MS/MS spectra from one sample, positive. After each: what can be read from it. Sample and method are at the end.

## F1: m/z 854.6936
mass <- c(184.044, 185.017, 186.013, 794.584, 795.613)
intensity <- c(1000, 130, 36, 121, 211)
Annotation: Best ion formula, uncertain: C50H95NO7P+. The selected precursor is its M+2 isotope peak. Estimated probability 0.54. RT 24.1 min.

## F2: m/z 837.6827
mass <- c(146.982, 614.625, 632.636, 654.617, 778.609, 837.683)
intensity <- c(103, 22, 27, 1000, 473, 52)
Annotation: Losses from the precursor: C3H9N to 778.609. Probably SM 42:1;O2, C47H95N2O6P, as [M+Na]+. Estimated probability 0.83. RT 24.2 min.

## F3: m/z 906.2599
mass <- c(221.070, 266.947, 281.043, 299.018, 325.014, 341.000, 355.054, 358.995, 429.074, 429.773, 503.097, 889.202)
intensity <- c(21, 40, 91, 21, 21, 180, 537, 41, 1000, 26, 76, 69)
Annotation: Likely siloxane background ion. This scan alone may not settle the call. Estimated probability 0.93. RT 24.2 min.

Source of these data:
Organism or sample type: Homo sapiens
Acquired on: LTQ Velos ETD
Method: LC-MS/MS lipidomics positive mode
Material: blood plasma
Clinical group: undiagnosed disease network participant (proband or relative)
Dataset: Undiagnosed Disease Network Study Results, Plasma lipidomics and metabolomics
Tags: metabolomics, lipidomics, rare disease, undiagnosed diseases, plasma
